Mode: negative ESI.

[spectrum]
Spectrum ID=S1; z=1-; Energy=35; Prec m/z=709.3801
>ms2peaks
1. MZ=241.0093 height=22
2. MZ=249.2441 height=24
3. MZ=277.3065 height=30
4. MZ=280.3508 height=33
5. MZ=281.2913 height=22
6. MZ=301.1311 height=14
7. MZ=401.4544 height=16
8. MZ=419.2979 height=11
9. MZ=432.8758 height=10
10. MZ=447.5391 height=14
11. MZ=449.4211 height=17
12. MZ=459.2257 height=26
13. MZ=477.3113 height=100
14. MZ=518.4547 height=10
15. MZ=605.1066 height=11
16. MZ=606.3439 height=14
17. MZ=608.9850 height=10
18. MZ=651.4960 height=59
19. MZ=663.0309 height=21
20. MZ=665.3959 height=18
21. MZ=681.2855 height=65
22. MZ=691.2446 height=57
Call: Best ion formula, uncertain: C37H57O13-. Some main peaks are unassigned, so the spectrum may be mixed. tR 79.1 min.

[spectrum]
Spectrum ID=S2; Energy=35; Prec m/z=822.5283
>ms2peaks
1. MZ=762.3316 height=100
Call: Best ion formula, uncertain: C45H77NO10P-. Some main peaks are unassigned, so the spectrum may be mixed. tR 79.2 min.

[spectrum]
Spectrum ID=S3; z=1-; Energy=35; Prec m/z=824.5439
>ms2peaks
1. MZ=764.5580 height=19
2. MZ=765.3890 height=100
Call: Best ion formula, uncertain: C45H79NO10P-. Some main peaks are unassigned, so the spectrum may be mixed. tR 79.7 min.

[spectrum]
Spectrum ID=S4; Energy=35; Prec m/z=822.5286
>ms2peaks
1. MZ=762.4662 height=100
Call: Best ion formula, uncertain: C45H77NO10P-. tR 79.9 min.

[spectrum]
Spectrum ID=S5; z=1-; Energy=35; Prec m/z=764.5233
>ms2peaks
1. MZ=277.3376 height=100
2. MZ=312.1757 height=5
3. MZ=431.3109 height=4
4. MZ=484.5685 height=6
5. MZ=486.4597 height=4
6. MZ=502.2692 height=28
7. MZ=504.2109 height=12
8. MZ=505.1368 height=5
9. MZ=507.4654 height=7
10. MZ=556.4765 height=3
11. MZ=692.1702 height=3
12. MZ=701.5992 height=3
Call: Best ion formula, uncertain: C43H75NO8P-. This ion alone may not settle the call. Some main peaks are unassigned, so the spectrum may be mixed. tR 79.9 min.

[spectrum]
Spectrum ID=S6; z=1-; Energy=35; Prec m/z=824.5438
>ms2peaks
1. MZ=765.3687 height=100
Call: Best ion formula, uncertain: C45H79NO10P-. This scan alone may not settle the call. Some main peaks are unassigned, so the spectrum may be mixed. tR 80.4 min.

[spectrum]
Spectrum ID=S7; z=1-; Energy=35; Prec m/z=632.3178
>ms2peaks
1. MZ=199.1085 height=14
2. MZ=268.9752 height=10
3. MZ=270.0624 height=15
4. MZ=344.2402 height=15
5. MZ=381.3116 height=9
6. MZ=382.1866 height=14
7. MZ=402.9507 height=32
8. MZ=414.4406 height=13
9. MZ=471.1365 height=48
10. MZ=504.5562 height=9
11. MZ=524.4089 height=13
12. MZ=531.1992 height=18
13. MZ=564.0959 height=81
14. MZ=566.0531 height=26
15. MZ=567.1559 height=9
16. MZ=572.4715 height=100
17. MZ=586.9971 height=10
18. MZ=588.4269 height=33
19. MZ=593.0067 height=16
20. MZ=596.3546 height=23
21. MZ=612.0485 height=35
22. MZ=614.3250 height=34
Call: Best ion formula, uncertain: C28H52NNaO11P-. This ion alone may not settle the call. Some main peaks are unassigned, so the spectrum may be mixed. tR 80.6 min.

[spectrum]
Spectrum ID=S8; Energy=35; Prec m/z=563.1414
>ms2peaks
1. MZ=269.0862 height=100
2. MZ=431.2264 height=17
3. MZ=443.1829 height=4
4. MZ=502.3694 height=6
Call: Best ion formula, uncertain: C26H27O14-. This scan alone may not settle the call. tR 80.8 min.

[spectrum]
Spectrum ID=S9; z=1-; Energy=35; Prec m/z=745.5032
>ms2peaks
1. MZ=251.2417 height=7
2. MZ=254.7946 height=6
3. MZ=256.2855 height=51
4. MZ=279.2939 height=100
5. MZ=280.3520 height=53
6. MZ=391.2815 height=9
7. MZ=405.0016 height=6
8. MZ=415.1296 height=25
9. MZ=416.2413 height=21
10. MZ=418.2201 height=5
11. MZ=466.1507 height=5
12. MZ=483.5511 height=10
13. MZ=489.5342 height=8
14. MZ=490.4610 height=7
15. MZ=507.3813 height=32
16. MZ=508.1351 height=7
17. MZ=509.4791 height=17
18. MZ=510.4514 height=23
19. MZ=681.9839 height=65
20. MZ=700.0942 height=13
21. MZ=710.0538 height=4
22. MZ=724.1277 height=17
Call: Best ion formula, uncertain: C40H74O10P-. This scan alone may not settle the call. Some main peaks are unassigned, so the spectrum may be mixed. tR 80.8 min.

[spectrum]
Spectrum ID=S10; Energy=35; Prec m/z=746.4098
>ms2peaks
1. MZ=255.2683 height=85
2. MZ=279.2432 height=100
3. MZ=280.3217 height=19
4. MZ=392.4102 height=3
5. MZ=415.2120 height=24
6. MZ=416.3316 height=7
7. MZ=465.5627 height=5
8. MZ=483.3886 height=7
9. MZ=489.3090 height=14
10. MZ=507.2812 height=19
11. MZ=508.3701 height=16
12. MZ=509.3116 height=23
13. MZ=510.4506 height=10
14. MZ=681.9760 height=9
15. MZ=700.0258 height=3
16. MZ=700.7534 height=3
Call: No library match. No confident formula. The spectrum may be mixed. tR 80.8 min.

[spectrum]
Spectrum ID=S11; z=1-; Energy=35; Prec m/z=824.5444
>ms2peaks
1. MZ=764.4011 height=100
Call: Best ion formula, uncertain: C45H79NO10P-. This scan alone may not settle the call. Some main peaks are unassigned, so the spectrum may be mixed. tR 81.1 min.

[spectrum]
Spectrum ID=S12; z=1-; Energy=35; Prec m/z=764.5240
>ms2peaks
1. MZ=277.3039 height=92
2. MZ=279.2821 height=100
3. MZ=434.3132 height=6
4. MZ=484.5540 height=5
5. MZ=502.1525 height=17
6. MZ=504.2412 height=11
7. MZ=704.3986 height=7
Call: Best ion formula, uncertain: C43H75NO8P-. This ion alone may not settle the call. Some main peaks are unassigned, so the spectrum may be mixed. tR 81.3 min.

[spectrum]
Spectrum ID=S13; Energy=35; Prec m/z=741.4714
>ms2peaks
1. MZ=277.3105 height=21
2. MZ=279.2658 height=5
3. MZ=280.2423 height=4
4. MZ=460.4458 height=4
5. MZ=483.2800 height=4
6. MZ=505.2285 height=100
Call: Best ion formula, uncertain: C40H70O10P-. Some main peaks are unassigned, so the spectrum may be mixed. tR 81.4 min.

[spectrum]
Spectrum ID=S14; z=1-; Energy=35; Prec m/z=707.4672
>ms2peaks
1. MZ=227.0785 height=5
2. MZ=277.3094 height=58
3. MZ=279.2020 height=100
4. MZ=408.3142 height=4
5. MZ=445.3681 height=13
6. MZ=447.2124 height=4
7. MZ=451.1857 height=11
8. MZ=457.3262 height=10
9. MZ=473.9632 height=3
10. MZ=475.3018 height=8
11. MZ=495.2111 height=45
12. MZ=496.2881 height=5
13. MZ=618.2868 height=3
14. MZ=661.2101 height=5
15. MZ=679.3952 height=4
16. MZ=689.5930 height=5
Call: Best ion formula, uncertain: C40H68O8P-. This scan alone may not settle the call. Some main peaks are unassigned, so the spectrum may be mixed. tR 81.6 min.

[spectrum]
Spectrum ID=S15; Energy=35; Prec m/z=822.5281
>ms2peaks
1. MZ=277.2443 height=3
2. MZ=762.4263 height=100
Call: Best ion formula, uncertain: C45H77NO10P-. Some main peaks are unassigned, so the spectrum may be mixed. tR 81.9 min.

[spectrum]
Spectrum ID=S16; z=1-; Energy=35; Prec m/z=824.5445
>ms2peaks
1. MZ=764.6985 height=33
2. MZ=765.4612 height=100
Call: Best ion formula, uncertain: C45H79NO10P-. tR 82.1 min.

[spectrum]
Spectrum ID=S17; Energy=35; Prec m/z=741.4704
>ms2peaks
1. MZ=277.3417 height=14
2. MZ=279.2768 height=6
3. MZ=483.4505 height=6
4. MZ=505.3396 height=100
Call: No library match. No confident formula. tR 82.4 min.

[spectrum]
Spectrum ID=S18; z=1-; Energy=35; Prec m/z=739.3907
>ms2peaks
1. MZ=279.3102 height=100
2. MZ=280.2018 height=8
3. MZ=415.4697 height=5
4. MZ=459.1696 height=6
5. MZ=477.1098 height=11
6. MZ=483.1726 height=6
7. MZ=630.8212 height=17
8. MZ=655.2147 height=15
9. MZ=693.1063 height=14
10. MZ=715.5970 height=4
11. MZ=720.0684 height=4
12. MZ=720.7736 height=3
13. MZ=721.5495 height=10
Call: Best ion formula, uncertain: C38H59O14-. This ion alone may not settle the call. Some main peaks are unassigned, so the spectrum may be mixed. tR 82.8 min.

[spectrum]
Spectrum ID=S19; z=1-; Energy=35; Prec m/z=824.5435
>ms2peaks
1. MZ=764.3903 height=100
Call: Best ion formula, uncertain: C45H79NO10P-. Some main peaks are unassigned, so the spectrum may be mixed. tR 82.8 min.

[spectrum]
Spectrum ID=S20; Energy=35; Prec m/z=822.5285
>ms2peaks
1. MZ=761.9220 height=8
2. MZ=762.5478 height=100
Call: Tentatively the lipid PC 36:6 (C44H76NO8P, [M+HCOO]-). (p = 0.69). tR 82.9 min.

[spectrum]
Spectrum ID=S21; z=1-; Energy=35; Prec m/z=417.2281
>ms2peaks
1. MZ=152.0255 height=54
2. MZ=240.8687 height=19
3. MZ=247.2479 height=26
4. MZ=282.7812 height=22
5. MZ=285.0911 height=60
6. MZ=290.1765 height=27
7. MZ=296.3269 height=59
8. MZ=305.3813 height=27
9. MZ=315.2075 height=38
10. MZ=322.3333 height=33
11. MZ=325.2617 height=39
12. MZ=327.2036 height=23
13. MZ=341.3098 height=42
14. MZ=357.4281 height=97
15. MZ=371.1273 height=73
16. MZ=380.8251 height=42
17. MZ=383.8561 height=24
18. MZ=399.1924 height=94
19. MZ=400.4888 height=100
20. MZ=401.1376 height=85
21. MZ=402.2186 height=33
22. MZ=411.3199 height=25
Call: Best ion formula, uncertain: C24H33O6-. This ion alone may not settle the call. Some main peaks are unassigned, so the spectrum may be mixed. tR 83.3 min.

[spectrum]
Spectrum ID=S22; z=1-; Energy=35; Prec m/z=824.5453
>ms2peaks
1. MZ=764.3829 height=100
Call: Best ion formula, uncertain: C45H79NO10P-. This scan alone may not settle the call. Some main peaks are unassigned, so the spectrum may be mixed. tR 83.4 min.

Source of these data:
Listed for the study as a whole: Petroselinum crispum, blank sample
Acquired on: LTQ-FT (Thermo Fisher Scientific)
Run details: organism: Petroselinum crispum; cultivar: Paramount; tissue: shoot
Study: LC-MS analysis of parsley
